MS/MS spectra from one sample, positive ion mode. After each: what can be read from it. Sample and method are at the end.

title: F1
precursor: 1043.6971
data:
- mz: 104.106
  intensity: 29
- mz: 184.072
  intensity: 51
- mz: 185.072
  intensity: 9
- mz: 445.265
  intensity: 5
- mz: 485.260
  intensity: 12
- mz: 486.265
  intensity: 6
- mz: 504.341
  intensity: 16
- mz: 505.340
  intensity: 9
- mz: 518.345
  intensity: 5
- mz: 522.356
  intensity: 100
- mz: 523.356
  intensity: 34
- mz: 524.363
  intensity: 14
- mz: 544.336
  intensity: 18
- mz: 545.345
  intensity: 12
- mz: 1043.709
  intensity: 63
Ion formula C52H105N2O14P2+; adduct and structure open. Some main peaks are unassigned, so the spectrum may be mixed. Retention time: 7.9 min.

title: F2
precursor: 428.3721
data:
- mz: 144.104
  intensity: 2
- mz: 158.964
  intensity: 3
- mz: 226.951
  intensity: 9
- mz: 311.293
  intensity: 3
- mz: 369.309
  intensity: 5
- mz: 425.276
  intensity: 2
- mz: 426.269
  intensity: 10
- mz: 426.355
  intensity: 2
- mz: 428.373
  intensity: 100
Best ion formula, uncertain: C25H50NO4+. Retention time: 9.1 min.

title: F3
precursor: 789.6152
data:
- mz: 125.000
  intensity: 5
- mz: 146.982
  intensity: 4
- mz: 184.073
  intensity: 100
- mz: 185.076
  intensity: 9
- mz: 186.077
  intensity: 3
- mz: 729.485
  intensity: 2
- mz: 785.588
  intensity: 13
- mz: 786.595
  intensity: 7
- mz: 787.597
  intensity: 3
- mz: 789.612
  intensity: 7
Best ion formula, uncertain: C44H87NO8P+. The selected precursor is its M+1 isotope peak. (p = 0.51). Retention time: 10.4 min.

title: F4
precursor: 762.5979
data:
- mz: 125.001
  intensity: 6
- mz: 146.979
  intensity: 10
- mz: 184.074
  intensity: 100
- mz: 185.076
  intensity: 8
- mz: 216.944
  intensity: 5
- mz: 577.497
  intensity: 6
  ann: "C33H70O5P+ loss of C9H15NO3"
- mz: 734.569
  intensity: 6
  ann: "C40H81NO8P+ loss of C2H4"
- mz: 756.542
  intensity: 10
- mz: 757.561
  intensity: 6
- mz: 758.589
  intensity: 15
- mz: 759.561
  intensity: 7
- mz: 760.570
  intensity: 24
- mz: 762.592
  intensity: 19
  ann: "precursor"
Ion C42H85NO8P+, likely [M+H]+ of C42H84NO8P; structure open. Likely class: Glycerophospholipids. (p = 0.96). Retention time: 11.6 min.

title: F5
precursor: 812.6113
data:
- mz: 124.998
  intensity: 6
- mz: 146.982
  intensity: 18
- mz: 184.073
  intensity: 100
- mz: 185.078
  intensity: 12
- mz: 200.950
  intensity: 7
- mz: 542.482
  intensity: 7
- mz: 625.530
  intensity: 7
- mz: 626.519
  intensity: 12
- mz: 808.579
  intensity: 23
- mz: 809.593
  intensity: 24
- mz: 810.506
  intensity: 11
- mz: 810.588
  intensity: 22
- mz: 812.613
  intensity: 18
Likely the lipid PC 38:4 (C46H84NO8P, [M+H]+). The selected precursor is its M+2 isotope peak. (p = 0.72). Retention time: 15.5 min.

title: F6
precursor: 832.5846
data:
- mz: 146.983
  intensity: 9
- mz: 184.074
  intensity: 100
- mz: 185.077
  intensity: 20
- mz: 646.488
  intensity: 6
  ann: "C37H70NNaO4P+ loss of C9H14O4"
- mz: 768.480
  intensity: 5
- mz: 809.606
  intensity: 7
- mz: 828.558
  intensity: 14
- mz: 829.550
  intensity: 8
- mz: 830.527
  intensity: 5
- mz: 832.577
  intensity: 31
  ann: "precursor"
Best ion formula, uncertain: C46H84NNaO8P+. Likely class: Glycerophospholipids. This ion alone may not settle the call. (p = 0.87). Retention time: 15.6 min.

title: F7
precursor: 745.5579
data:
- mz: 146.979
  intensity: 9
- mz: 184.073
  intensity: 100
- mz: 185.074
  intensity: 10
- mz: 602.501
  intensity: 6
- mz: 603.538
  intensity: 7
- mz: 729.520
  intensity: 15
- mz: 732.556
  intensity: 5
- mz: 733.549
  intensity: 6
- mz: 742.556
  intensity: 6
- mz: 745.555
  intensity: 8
Best ion formula, uncertain: C41H79NO8P+. Retention time: 16.2 min.

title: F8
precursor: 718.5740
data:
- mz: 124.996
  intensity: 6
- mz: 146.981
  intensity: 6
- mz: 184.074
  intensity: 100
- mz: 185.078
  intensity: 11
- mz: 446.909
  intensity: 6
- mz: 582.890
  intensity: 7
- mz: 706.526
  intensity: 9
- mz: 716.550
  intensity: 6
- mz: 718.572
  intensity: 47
Likely the lipid PC O-32:1 (C40H80NO7P, [M+H]+). (p = 0.87). Retention time: 16.5 min.

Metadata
Sample origin: Homo sapiens
Mass spectrometer: maXis
Study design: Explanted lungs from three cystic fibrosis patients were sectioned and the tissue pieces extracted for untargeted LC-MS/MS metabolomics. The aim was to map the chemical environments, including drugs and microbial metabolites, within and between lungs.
Material: lung tissue
Clinical group: cystic fibrosis
Extract: ethyl acetate:methanol:water 2:2:1
Data set: Cystic Fibrosis Human lung tissue
Repository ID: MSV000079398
